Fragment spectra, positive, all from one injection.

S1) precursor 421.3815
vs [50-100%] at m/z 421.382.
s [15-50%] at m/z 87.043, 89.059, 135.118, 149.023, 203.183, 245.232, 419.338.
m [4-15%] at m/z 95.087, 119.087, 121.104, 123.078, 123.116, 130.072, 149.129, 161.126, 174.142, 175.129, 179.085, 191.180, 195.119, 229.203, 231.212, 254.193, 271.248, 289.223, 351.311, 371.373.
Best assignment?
Tentative composition C31H49+. This scan alone may not settle the call. Some main peaks are unassigned, so the spectrum may be mixed. Retention time: 533 s.

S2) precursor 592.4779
vs [50-100%] at m/z 115.108, 117.090 [C6H13O2+], 175.131 [C9H19O3+].
s [15-50%] at m/z 108.087, 173.152 [C10H21O2+], 199.167 [C12H23O2+], 227.199 [C14H27O2+], 233.171, 291.213 [C15H31O5+], 334.239, 352.252, 590.487, 592.481.
m [4-15%] at m/z 87.043 [C4H7O2+], 99.081, 116.113, 118.095, 124.005, 171.138, 174.144, 176.134, 197.083, 234.172, 255.156 [C14H23O4+], 255.229 [C16H31O2+], 309.321, 310.307 [C20H40NO+], 353.253.
Best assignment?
Tentative composition C32H66NO8+. This scan alone may not settle the call. Retention time: 522 s.

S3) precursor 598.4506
vs [50-100%] at m/z 115.111 [C7H15O+], 173.151 [C10H21O2+], 231.193 [C13H27O3+].
s [15-50%] at m/z 81.030, 87.042, 99.083, 117.092, 175.134 [C12H17N+•], 203.130 [C13H17NO+•], 214.154, 233.174 [C12H25O4+], 243.171 [C17H23O+], 272.196, 281.245 [C18H33O2+], 289.235 [C16H33O4+], 427.307.
m [4-15%] at m/z 101.095 [C6H13O+], 115.074 [C6H11O2+], 128.107, 157.123, 159.138, 174.157, 185.135, 269.717, 279.232, 291.208 [C22H27+], 430.281, 596.483.
Which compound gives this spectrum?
Tentative composition C30H64NO10+. Retention time: 520 s.

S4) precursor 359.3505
vs [50-100%] at m/z 107.069 [C4H11O3+].
s [15-50%] at m/z 85.098, 89.058.
m [4-15%] at m/z 81.064, 83.089, 91.050, 96.086, 119.011, 137.091, 143.083, 147.117, 174.139, 211.230, 229.132, 238.985, 239.175, 253.166, 275.200, 297.162, 339.246, 342.283, 357.190, 357.258, 357.291, 357.325.
Identity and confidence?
Likely formula C22H46O3 ([M+H]+, ion C22H47O3+). This scan alone may not settle the call. Retention time: 514 s.
Chance of each structure for C22H46O3 [M+H]+: 2-(2-octadecoxyethoxy)ethanol, CCCCCCCCCCCCCCCCCCOCCOCCO, p=0.41; 2-[2-(16-methylheptadecoxy)ethoxy]ethanol, CC(C)CCCCCCCCCCCCCCCOCCOCCO, p=0.03; 2-methoxy-3-octadecoxypropan-1-ol, CCCCCCCCCCCCCCCCCCOCC(CO)OC, p=0.03; other, p=0.53

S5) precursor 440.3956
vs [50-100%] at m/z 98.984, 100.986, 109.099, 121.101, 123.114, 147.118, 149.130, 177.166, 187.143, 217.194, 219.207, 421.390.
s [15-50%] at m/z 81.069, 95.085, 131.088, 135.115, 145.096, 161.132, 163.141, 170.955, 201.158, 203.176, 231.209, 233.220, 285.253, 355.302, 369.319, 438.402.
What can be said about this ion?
Low-mass fragments fit 161.132 C12H17+, 145.096 C6H13N2O2+, 135.115 C10H15+, 95.085 C7H11+, 81.069 C6H9+. Retention time: 533 s.

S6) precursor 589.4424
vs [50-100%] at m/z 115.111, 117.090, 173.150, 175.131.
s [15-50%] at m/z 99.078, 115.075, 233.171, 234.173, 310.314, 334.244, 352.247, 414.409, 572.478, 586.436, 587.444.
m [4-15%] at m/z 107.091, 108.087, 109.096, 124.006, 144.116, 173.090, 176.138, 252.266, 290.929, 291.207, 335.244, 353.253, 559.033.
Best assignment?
Tentative composition C36H61O6+. This scan alone may not settle the call. Some main peaks are unassigned, so the spectrum may be mixed. Retention time: 519 s.

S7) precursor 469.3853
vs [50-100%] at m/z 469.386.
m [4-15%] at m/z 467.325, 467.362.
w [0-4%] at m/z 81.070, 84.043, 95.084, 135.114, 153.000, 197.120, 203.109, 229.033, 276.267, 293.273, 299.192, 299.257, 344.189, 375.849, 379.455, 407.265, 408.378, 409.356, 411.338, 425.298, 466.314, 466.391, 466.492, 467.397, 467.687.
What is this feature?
Low-mass fragments fit 95.084 C7H11+, 84.043 C4H6NO+. Retention time: 510 s.

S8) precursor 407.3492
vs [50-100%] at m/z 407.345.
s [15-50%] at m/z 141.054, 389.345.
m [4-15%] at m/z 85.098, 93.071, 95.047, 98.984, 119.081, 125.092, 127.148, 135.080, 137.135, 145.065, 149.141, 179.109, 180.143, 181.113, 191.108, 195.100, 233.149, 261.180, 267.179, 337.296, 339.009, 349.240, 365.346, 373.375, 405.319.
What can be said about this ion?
Low-mass fragments fit 141.054 C7H9O3+, 135.080 C9H11O+, 127.148 C9H19+. Retention time: 524 s.

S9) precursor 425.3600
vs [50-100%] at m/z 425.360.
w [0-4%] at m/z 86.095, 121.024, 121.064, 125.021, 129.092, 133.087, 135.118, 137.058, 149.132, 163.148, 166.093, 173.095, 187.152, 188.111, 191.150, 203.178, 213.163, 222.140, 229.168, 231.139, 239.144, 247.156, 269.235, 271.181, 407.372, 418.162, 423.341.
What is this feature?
Low-mass fragments fit 149.132 C11H17+, 121.064 C8H9O+, 86.095 C5H12N+. Often a marker: 86.095 (leucine or isoleucine immonium); isomers are possible. Retention time: 513 s.

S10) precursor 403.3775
vs [50-100%] at m/z 89.058, 133.086, 151.095 [C6H15O4+], 403.376 [C24H51O4+ (precursor)].
m [4-15%] at m/z 91.075 [C4H11O2+], 97.098, 99.117, 107.068, 136.111, 147.110, 152.098, 163.143, 169.190, 175.102, 203.178 [C15H23+], 207.212, 211.237, 215.182, 251.275, 253.281, 261.242, 268.299, 298.266, 357.332 [C22H45O3+ loss of C2H6O], 362.016, 365.350, 393.275, 400.769.
Identity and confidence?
Tentatively 2-[2-(2-octadecoxyethoxy)ethoxy]ethanol, CCCCCCCCCCCCCCCCCCOCCOCCOCCO or a related isomer (C24H50O4, [M+H]+). This scan alone may not settle the call. Retention time: 513 s.
Chance of each structure for C24H50O4 [M+H]+: 2-[2-(2-octadecoxyethoxy)ethoxy]ethanol, CCCCCCCCCCCCCCCCCCOCCOCCOCCO, p=0.54; 2-[2-(2-octadecan-9-yloxyethoxy)ethoxy]ethanol, CCCCCCCCCC(CCCCCCCC)OCCOCCOCCO, p=0.03; other, p=0.43

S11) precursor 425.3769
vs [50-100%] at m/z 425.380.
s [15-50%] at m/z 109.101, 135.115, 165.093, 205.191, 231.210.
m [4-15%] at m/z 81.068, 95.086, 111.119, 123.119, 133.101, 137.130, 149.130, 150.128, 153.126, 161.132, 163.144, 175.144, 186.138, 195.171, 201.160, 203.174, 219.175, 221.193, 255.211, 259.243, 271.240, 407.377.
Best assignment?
Low-mass fragments fit 153.126 C10H17O+, 135.115 C10H15+, 109.101 C8H13+. Formula candidates: C30H49O+ (score 0.34, explains 38%). Retention time: 526 s.

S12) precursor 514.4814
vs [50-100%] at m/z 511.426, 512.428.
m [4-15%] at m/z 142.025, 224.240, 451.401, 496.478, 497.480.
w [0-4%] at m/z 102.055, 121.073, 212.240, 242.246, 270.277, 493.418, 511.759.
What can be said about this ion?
Tentative composition C31H64NO4+. This scan alone may not settle the call. Some main peaks are unassigned, so the spectrum may be mixed. Retention time: 530 s.

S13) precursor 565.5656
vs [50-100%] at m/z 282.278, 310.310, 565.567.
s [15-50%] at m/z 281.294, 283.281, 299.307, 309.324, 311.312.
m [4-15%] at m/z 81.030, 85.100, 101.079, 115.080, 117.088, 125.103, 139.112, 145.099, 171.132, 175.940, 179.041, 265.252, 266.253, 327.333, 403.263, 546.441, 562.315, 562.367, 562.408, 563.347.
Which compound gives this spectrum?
Low-mass fragments fit 145.099 C11H13+, 85.100 C6H13+. Retention time: 531 s.

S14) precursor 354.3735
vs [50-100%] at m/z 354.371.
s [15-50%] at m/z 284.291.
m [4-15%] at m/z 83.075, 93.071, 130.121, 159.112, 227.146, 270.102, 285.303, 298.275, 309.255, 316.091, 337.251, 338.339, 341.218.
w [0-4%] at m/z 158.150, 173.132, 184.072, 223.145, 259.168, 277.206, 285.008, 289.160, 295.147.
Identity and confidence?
Tentatively N-undecyldodecanamide, CCCCCCCCCCCNC(=O)CCCCCCCCCCC or a related isomer (C23H47NO, [M+H]+). Retention time: 521 s.

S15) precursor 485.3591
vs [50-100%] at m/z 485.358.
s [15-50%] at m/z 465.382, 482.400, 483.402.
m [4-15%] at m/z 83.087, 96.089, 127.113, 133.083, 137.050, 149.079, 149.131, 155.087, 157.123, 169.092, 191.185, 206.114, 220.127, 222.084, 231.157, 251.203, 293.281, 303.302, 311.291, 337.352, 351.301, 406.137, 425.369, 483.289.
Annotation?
Tentative composition C29H50NaO4+. Another ion of the same compound would help confirm this. Retention time: 510 s.

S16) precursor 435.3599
vs [50-100%] at m/z 98.983 [H4O4P+].
s [15-50%] at m/z 191.106, 433.363.
m [4-15%] at m/z 97.100 [C7H13+], 164.082, 179.001, 190.093, 229.005, 310.315, 432.356, 433.308, 435.363.
w [0-4%] at m/z 111.076, 117.004, 165.090, 177.161, 192.105, 193.111, 213.000, 213.999, 214.956, 222.125, 256.711, 267.171, 311.307, 367.175, 395.344, 415.357.
Which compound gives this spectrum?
Tentative composition C24H52O4P+. Class: Organic phosphoric acids and derivatives. Retention time: 509 s.
Chance of each structure for C24H51O4P [M+H]+: Tris(2-ethylhexyl)phosphate, CCCCC(CC)COP(=O)(OCC(CC)CCCC)OCC(CC)CCCC, p=0.35; didodecyl hydrogen phosphate, CCCCCCCCCCCCOP(=O)(O)OCCCCCCCCCCCC, p=0.05; trioctyl phosphate, CCCCCCCCOP(=O)(OCCCCCCCC)OCCCCCCCC, p=0.04; other, p=0.56

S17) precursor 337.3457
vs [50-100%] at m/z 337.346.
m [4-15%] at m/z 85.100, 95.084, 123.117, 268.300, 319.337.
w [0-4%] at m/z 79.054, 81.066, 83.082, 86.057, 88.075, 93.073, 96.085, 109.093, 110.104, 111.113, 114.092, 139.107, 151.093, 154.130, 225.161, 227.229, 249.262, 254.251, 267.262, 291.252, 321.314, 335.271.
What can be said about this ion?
Low-mass fragments fit 123.117 C9H15+, 95.084 C7H11+, 88.075 C4H10NO+, 85.100 C6H13+, 79.054 C6H7+. Retention time: 518 s.

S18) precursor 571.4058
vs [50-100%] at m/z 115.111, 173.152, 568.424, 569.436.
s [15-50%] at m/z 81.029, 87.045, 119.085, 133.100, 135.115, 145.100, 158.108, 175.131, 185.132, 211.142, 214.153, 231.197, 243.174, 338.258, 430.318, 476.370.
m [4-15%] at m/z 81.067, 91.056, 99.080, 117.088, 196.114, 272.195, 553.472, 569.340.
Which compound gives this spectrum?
Low-mass fragments fit 173.152 C10H21O2+, 145.100 C11H13+, 133.100 C10H13+, 119.085 C9H11+, 115.111 C7H15O+, 99.080 C6H11O+. Retention time: 512 s.

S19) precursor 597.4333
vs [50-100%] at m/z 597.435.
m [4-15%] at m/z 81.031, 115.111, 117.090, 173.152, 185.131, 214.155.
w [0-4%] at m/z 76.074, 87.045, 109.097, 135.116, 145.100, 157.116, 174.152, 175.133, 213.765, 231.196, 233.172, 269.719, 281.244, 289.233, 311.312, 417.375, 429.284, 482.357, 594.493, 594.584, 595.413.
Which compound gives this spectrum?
Low-mass fragments fit 145.100 C11H13+, 135.116 C10H15+, 76.074 C3H10NO+. Retention time: 521 s.

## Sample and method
Species: Homo sapiens
Acquired on: maXis
Study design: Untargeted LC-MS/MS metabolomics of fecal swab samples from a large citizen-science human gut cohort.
Material: feces
Clinical group: healthy
Extract: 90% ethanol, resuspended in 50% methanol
Dataset: AmericanGut3K dataset
Repository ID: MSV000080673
